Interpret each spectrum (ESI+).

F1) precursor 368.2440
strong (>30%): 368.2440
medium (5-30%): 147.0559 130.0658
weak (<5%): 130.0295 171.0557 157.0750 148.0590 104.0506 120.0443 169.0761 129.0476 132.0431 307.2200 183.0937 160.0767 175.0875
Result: [M+H]+ of C23H30N2O2; best candidate, uncertain: Fumigaclavine C, C=CC(C)(C)c1[nH]c2cccc3c2c1CC1C3C(OC(C)=O)C(C)CN1C. What was isolated is the M+1 isotope of that ion. Confidence 0.59.

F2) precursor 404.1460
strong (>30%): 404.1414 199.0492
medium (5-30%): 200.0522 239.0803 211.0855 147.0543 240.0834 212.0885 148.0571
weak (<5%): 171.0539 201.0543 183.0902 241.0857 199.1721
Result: Tentative composition C22H19N4O4+. What was isolated is the M+1 isotope of that ion. Confidence 0.67.

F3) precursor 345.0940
strong (>30%): 345.0953 [C18H17O7+ (precursor)] 301.1056 [C17H17O5+ (CO2 lost)] 313.0695 [C17H13O6+ (CH4O lost)]
medium (5-30%): 302.1104 314.0736
weak (<5%): 331.0832 [C17H15O7+ (CH2 lost)] 286.0800 327.0142 303.1982 303.1163 271.0596 147.0531
Result: Likely Trypacidin, COC(=O)C1=CC(=O)C=C(OC)C12Oc1cc(C)cc(OC)c1C2=O (C18H16O7, [M+H]+). Confidence 0.74.
Possible structures for C18H16O7 [M+H]+ (probability): 0.74 Trypacidin, COC(=O)C1=CC(=O)C=C(OC)C12Oc1cc(C)cc(OC)c1C2=O | 0.26 other

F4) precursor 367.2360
strong (>30%): 367.2384 [C23H31N2O2+ (precursor)] 238.1463 276.1758 [C20H22N+ (C3H9NO2 lost)] 307.2172 [C21H27N2+ from *C1C(C)CN(C)C2Cc3c(C(C)(C)C=C)[nH]c4cccc(c34)C12] 292.1937 261.1524 208.1116 [C15H14N+ (C8H17NO2 lost)] 277.1743 239.1521 308.2218 264.1742 [C19H22N+ (C4H9NO2 lost)] 207.1038
medium (5-30%): 265.1719 [C18H21N2+ (C5H10O2 lost)] 236.1421 [C17H18N+ (C6H13NO2 lost)] 195.1036 237.1413 [C16H17N2+ (C7H14O2 lost)] 291.1858 [C20H23N2+ (C3H8O2 lost)] 248.1419 [C18H18N+ (C5H13NO2 lost)] 194.0965 [C14H12N+ (C9H19NO2 lost)] 206.0956 [C15H12N+ (C8H19NO2 lost)] 209.1188 250.1532 235.1357 249.1423 262.1577 222.1257 [C16H16N+ (C7H15NO2 lost)] 221.1176 220.1134 [C16H14N+ (C7H17NO2 lost)] 293.1914 [C21H25O+ (C2H6N2O lost)] 243.0744 168.0804 [C12H10N+ (C11H21NO2 lost)] 156.1025 [C8H14NO2+] 234.1306 293.2021 [C20H25N2+ (C3H6O2 lost)] 246.1282 224.1316
Result: Likely Fumigaclavine C, C=CC(C)(C)c1[nH]c2cccc3c2c1CC1C3C(OC(C)=O)C(C)CN1C (C23H30N2O2, [M+H]+). Likely class: Ergoline and derivatives. Confidence 0.80.
Possible structures for C23H30N2O2 [M+H]+ (probability): 0.80 Fumigaclavine C, C=CC(C)(C)c1[nH]c2cccc3c2c1CC1C3C(OC(C)=O)C(C)CN1C | 0.20 other

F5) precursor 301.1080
strong (>30%): 243.0663 [C14H11O4+ (C3H6O lost)] 271.0619 [C15H11O5+ (C2H6 lost)] 242.0587 197.0602 [C13H9O2+ (C4H8O3 lost)] 214.0632 215.0725 [C13H11O3+ (C4H6O2 lost)] 257.0829 [C15H13O4+ (C2H4O lost)]
medium (5-30%): 185.0606 [C12H9O2+ (C5H8O3 lost)] 201.0550 [C12H9O3+ (C5H8O2 lost)] 226.0652 173.0603 [C11H9O2+ (C6H8O3 lost)] 213.0557 [C13H9O3+ (C4H8O2 lost)] 228.0439 145.0650 [C10H9O+ (C7H8O4 lost)] 198.0650 227.0708 [C14H11O3+ (C3H6O2 lost)] 169.0674 186.0676 187.0757 [C12H11O2+ (C5H6O3 lost)] 244.0703 200.0484 241.0509 [C14H9O4+ (C3H8O lost)] 240.0774 115.0543 [C9H7+ (C8H10O5 lost)] 269.0447 285.0781 [C16H13O5+ (CH4 lost)] 272.0661 128.0628 258.0903 241.0878 [C15H13O3+ (C2H4O2 lost)] 225.0573 [C14H9O3+ (C3H8O2 lost)] 256.0393 141.0706 [C11H9+ (C6H8O5 lost)] 255.0667 [C15H11O4+ (C2H6O lost)] 174.0637 159.0842
Result: Ion C17H17O5+, likely [M+H]+ of C17H16O5; structure open. Confidence 0.77.

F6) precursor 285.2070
strong (>30%): 149.1316 [C11H17+ (C5H12O4 lost)] 133.0999 [C10H13+ (C6H16O4 lost)] 167.1411 [C11H19O+ (C5H10O3 lost)] 271.0577 257.0791 111.1155 [C8H15+ (C8H14O4 lost)] 203.1772 [C15H23+ (CH6O4 lost)]
medium (5-30%): 139.1098 [C9H15O+ (C7H14O3 lost)] 127.0732 107.0850 [C8H11+ (C8H18O4 lost)] 109.1003 [C8H13+ (C8H16O4 lost)] 121.0997 [C9H13+ (C7H16O4 lost)] 272.0619 150.1336 195.0758 258.0846 242.0555 270.0494 119.0844 [C9H11+ (C7H18O4 lost)] 147.1150 [C11H15+ (C5H14O4 lost)] 157.1214 [C9H17O2+ (C7H12O2 lost)] 111.0788 [C7H11O+ (C9H18O3 lost)] 243.0629 249.1838 [C16H25O2+ (2 H2O lost)] 125.0687 123.1177 [C9H15+ (C7H14O4 lost)] 283.0570 204.1802 168.1443 221.1877 [C15H25O+ (CH2O2 + H2O lost)] 153.0644 226.0572 109.0636 [C7H9O+ (C9H20O3 lost)] 161.1315 207.1740 [C14H23O+ (C2H6O3 lost)] 134.1033
Result: Tentative composition C16H29O4+. Confidence 0.56.

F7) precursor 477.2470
strong (>30%): 131.0489 [C9H7O+]
medium (5-30%): 105.0698 [C8H9+] 121.0650 [C8H9O+] 139.0758 [C8H11O2+] 131.0859 [C10H11+] 149.0958 [C10H13O+] 103.0529 [C8H7+] 107.0490 [C7H7O+] 149.0585 [C9H9O2+] 119.0855 [C9H11+] 177.0925 [C11H13O2+] 135.0793 [C9H11O+] 159.0806 [C11H11O+] 117.0696 [C9H9+] 145.1015 [C11H13+] 107.0849 [C8H11+] 147.0799 [C10H11O+] 132.0529 103.0576 159.1161 [C12H15+] 109.0645 [C7H9O+] 111.0819 [C7H11O+] 150.0993 133.0642 [C9H9O+]
weak (<5%): 157.1004 [C12H13+] 173.0951 [C12H13O+] 178.0992 236.0941 159.0440 [C10H7O2+] 121.0283 [C7H5O2+] 251.1151 [C10H19O7+] 163.1118 158.0751 109.0999 143.0849 187.1500
Result: Tentative composition C26H37O8+. This ion alone may not settle the call. Confidence 0.81.

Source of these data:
Study organism: Fungi
Acquired on: Xevo G2-S QTof
Study design: Metabolomic survey of fungal isolates from different sources in the Brazilian Amazon. Each isolate was cultured on solid medium and extracted with ethyl acetate; no experimental comparison is designed.
Material: fungal culture extract
Extract: ethyl acetate
Medium: solid medium
Method: Xevo G2-S QTof, C18 reverse phase, ESI positive
Data set: Fungi from Brazilian Amazon -.
Tags: Brazilian amazon
